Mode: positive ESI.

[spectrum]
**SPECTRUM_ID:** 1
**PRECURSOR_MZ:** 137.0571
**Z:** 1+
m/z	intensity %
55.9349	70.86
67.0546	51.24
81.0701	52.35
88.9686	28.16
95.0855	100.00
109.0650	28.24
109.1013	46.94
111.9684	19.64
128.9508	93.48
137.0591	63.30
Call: Ion formula probably C6H10NaO2+. Possibly formed in the source. Eluted at 6.9 min.

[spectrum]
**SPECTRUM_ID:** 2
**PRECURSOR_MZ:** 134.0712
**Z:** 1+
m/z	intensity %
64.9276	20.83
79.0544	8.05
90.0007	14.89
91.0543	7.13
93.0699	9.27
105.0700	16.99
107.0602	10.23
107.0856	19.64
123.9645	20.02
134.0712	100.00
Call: Neutral losses: HCN to 107.0602. Ion formula probably C7H8N3+. This scan alone may not settle the call. Eluted at 7.6 min.

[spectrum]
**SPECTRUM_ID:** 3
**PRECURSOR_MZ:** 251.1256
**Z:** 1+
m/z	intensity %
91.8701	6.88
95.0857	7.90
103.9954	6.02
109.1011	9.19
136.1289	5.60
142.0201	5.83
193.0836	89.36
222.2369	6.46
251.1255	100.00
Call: Main product ions: 193.0836 C9H14NaO3+, 109.1011 C8H13+, 95.0857 C7H11+. Ion formula probably C12H20NaO4+. Eluted at 6.6 min.

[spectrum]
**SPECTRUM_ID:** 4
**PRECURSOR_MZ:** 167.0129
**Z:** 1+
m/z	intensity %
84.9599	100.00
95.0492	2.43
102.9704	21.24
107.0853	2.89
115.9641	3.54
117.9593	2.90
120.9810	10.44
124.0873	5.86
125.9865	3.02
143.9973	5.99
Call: Likely inorganic or metal-containing ion. Eluted at 6.9 min.

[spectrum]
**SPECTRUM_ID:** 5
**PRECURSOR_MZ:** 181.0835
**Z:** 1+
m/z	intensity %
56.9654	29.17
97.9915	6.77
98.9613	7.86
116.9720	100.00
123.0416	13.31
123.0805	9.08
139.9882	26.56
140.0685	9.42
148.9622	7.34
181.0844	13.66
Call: Ion formula probably C8H14NaO3+. This spectrum alone may not be enough to confirm it. Much of the strong signal is not assigned to this ion. Eluted at 7.2 min.

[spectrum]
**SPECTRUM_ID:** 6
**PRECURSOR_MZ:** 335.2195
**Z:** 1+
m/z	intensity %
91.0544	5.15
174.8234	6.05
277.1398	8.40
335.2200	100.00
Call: Ion formula probably C18H32NaO4+. This scan alone may not settle the call. Eluted at 6.6 min.

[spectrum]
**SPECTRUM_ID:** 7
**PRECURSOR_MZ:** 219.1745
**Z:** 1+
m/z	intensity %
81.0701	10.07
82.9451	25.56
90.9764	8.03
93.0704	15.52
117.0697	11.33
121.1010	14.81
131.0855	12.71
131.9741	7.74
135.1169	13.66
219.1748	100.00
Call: The ion is C15H23O+. Eluted at 7.1 min.
Chance of each structure for C15H22O [M+H]+: Turmerone, CC(C)=CC(=O)CC(C)C1=CCC(C)=CC1: 0.22; 1-(2,6,6-trimethylcyclohexen-1-yl)hexa-1,5-dien-3-one, C=CCC(=O)C=CC1=C(C)CCCC1(C)C: 0.06; C=C(C)C1C2C(C)CCC2C2(C)C(=O)CC12: 0.05; other: 0.67

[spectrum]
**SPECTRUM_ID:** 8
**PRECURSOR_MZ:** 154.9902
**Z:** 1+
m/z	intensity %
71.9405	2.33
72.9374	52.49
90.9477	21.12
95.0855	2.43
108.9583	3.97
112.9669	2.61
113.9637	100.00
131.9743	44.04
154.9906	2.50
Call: Likely inorganic or metal-containing ion. Eluted at 7.3 min.

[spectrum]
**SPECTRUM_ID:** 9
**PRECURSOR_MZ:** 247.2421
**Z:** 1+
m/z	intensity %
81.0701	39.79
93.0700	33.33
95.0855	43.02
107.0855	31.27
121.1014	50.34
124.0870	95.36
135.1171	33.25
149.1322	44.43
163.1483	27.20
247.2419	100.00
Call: The ion is C18H31+. Eluted at 6.8 min.
Chance of each structure: octadeca-7,9,12-trien-6-ol, CCCCCC=CCC=CC=CC(O)CCCCC as [M+H-H2O]+: 0.16; octadeca-9,12,15-trien-8-ol, CCC=CCC=CCC=CC(O)CCCCCCC as [M+H-H2O]+: 0.08; octadeca-3,6,9,12-tetraene, CCC=CCC=CCC=CCC=CCCCCC as [M+H]+: 0.06; other: 0.70

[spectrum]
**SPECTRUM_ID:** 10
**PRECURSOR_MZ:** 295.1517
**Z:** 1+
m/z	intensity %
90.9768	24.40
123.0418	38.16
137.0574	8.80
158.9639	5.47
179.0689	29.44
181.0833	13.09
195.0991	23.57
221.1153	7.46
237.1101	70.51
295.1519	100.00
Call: Ion formula probably C14H24NaO5+. Eluted at 7.3 min.

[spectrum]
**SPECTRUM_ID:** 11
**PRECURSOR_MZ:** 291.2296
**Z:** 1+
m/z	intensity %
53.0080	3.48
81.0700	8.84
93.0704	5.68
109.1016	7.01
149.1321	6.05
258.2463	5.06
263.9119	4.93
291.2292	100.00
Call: Likely formula C17H32O2 ([M+Na]+, ion C17H32NaO2+). Another ion of the same compound would help confirm this. Eluted at 6.5 min.

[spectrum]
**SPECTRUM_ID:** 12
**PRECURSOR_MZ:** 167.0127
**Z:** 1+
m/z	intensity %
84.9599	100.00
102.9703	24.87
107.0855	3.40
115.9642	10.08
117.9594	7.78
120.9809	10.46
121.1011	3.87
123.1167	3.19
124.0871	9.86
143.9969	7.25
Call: Likely inorganic or metal-containing ion. Eluted at 7.5 min.

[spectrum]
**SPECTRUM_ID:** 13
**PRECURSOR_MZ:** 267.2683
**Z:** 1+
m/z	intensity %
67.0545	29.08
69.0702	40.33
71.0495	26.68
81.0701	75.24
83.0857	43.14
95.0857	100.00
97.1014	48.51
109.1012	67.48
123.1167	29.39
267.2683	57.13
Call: Tentatively the lipid FOH 18:2 (C18H34O, [M+H]+). Eluted at 6.6 min.

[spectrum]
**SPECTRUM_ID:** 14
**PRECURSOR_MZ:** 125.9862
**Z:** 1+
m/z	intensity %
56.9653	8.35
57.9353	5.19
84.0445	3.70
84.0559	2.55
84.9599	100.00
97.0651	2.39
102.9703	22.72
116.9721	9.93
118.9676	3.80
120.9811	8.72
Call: Likely inorganic or metal-containing ion. Eluted at 7.5 min.

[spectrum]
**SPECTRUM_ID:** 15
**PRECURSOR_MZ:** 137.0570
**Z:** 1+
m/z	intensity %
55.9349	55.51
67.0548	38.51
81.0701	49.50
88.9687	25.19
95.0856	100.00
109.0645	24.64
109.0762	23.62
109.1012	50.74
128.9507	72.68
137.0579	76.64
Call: Ion formula probably C6H10NaO2+. Possibly formed in the source. Eluted at 7.4 min.

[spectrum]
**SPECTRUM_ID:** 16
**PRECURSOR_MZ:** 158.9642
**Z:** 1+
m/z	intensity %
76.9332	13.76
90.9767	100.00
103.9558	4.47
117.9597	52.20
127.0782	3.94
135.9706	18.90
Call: Likely inorganic or metal-containing ion. Eluted at 7.5 min.

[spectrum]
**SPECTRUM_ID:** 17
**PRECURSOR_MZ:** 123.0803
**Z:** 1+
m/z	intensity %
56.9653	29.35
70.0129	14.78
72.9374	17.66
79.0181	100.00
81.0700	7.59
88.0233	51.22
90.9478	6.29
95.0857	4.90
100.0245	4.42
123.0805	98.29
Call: Fragments: 95.0857 C7H11+, 81.0700 C6H9+, 79.0181 C5H3O+. Likely formula C8H10O ([M+H]+, ion C8H11O+). Eluted at 7.3 min.

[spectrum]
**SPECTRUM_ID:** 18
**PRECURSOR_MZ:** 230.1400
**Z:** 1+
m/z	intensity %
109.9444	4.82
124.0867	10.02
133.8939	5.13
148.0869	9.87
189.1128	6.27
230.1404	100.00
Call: Ion formula probably C12H16N5+. Eluted at 7.5 min.

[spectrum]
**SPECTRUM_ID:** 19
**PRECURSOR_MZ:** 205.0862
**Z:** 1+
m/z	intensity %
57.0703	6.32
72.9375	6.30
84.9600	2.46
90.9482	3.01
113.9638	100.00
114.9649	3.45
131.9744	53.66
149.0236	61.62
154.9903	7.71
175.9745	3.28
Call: Neutral losses: C4H8 to 149.0236. The ion is C12H13O3+. This scan alone may not settle the call. Much of the strong signal is not assigned to this ion. Eluted at 6.7 min.

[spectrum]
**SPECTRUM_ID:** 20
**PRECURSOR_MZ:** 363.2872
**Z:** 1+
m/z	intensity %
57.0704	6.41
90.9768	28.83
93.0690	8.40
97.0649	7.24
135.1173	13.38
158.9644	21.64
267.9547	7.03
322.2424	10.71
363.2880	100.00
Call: Ion formula probably C21H40NaO3+. Another ion of the same compound would help confirm this. Eluted at 7.0 min.

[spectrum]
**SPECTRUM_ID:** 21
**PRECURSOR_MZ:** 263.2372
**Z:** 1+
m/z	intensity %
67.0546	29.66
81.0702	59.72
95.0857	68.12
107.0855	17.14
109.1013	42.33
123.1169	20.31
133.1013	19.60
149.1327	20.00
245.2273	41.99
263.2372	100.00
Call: Neutral losses: H2O to 245.2273. The ion is C18H31O+. Likely class: Fatty Acyls. Eluted at 7.0 min.

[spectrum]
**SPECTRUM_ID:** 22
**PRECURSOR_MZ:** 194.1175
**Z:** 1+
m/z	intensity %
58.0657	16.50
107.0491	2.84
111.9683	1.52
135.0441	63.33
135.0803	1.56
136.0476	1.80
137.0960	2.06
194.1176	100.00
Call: Neutral losses: C3H9N to 135.0441. Tentatively (4-carboxyphenyl)methyl-trimethylazanium, C[N+](C)(C)Cc1ccc(C(=O)O)cc1 (C11H16NO2, [M]+). Eluted at 7.2 min.
Chance of each structure for C11H16NO2 [M]+: (4-carboxyphenyl)methyl-trimethylazanium, C[N+](C)(C)Cc1ccc(C(=O)O)cc1: 0.58; (3-carboxyphenyl)methyl-trimethylazanium, C[N+](C)(C)Cc1cccc(C(=O)O)c1: 0.06; other: 0.36

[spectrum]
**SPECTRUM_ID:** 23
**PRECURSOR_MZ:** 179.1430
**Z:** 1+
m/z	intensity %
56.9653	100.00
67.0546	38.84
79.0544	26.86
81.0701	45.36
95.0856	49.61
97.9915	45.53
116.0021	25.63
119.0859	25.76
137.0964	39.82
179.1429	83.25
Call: Neutral losses: C3H6 to 137.0964. Assigned ions: 137.0964 C9H13O+, 119.0859 C9H11+, 95.0856 C7H11+, 81.0701 C6H9+, 79.0544 C6H7+, 67.0546 C5H7+. The ion is C12H19O+. Eluted at 6.5 min.
Chance of each structure for C12H18O [M+H]+: 2-cyclohexylidenecyclohexan-1-one, O=C1CCCCC1=C1CCCCC1: 0.39; dodeca-2,4,6-trienal, CCCCCC=CC=CC=CC=O: 0.05; other: 0.56

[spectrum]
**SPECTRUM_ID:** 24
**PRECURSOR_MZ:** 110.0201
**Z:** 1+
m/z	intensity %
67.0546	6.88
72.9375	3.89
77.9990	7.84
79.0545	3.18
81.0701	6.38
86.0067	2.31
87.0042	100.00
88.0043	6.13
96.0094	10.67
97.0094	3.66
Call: No annotation. Eluted at 7.1 min.

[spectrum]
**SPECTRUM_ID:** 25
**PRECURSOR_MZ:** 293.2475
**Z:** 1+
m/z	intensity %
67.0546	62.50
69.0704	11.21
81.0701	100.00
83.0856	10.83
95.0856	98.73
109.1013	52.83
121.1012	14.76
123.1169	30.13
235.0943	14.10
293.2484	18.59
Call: Tentatively the lipid FA 18:3 methyl ester (C19H32O2, [M+H]+). Eluted at 7.2 min.

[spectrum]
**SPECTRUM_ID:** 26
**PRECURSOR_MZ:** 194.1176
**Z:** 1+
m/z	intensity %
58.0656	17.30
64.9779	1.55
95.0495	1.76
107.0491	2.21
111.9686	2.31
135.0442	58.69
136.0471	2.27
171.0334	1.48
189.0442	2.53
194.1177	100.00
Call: Neutral losses: C3H9N to 135.0442. Fragments: 135.0442 C8H7O2+, 58.0656 C3H8N+. Tentatively (4-carboxyphenyl)methyl-trimethylazanium, C[N+](C)(C)Cc1ccc(C(=O)O)cc1 (C11H16NO2, [M]+). Eluted at 6.7 min.
Chance of each structure for C11H16NO2 [M]+: (4-carboxyphenyl)methyl-trimethylazanium, C[N+](C)(C)Cc1ccc(C(=O)O)cc1: 0.57; (3-carboxyphenyl)methyl-trimethylazanium, C[N+](C)(C)Cc1cccc(C(=O)O)c1: 0.06; other: 0.37

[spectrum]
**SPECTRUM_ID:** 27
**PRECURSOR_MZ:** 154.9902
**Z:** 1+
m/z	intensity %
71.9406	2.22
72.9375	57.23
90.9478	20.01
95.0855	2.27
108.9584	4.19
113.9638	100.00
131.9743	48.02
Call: Likely inorganic or metal-containing ion. Eluted at 6.8 min.

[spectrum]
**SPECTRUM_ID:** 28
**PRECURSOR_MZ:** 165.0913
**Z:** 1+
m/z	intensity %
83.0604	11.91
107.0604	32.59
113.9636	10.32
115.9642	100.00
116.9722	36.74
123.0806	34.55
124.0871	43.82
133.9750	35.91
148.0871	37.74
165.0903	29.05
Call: Neutral losses: C2H2O to 123.0806. Likely formula C10H12O2 ([M+H]+, ion C10H13O2+). Much of the strong signal is not assigned to this ion. Eluted at 7.5 min.

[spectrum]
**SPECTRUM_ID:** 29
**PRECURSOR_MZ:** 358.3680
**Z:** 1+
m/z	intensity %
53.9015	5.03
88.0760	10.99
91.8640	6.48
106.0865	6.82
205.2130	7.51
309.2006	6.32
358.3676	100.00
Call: Ion formula probably C22H48NO2+. Eluted at 7.2 min.

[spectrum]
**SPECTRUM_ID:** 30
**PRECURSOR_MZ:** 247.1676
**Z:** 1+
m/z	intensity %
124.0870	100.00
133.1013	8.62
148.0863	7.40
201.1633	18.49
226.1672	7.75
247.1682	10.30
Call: Possibly a dimer of the ion at 124.0870. Neutral losses: CH2O2 to 201.1633. Fragments with one fitting formula: 133.1013 C10H13+, 124.0870 C6H10N3+. Eluted at 7.4 min.

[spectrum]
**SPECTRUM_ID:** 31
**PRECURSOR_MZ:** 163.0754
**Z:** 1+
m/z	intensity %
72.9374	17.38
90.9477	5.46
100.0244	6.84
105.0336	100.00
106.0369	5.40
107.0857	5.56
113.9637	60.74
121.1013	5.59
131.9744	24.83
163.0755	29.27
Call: The ion is C10H11O2+. Eluted at 6.5 min.

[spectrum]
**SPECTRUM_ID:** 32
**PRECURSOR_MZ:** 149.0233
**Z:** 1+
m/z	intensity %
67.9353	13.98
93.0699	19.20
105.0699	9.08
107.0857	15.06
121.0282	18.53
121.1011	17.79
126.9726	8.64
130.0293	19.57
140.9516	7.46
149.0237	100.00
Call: Neutral losses: CO to 121.0282. Ion formula probably C8H5O3+. Eluted at 7.2 min.

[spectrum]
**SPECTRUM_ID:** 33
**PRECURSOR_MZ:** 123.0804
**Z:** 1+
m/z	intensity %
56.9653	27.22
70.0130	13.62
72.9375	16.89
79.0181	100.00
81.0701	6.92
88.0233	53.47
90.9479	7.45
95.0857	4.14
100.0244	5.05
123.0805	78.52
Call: Likely formula C8H10O ([M+H]+, ion C8H11O+). Eluted at 6.8 min.

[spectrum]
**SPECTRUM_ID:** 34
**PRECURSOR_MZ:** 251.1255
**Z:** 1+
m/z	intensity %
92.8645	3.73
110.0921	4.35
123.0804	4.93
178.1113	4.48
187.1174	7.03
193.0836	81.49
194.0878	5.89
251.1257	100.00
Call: Fragment formulas: 193.0836 C9H14NaO3+, 123.0804 C8H11O+. Ion formula probably C12H20NaO4+. Eluted at 7.1 min.

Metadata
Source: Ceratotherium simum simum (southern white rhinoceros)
Instrument: Q Exactive
Study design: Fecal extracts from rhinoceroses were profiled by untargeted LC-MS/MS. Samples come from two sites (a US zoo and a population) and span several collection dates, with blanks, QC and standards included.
Extract: methanol-water (1:1)
Health: healthy
Setting: zoo
Material: feces
Latitude and longitude as deposited: 32.88 N, 117.23 W
Method: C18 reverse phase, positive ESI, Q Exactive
Sex: female
Dataset: SD Zoo - Rhino fecal samples 2019
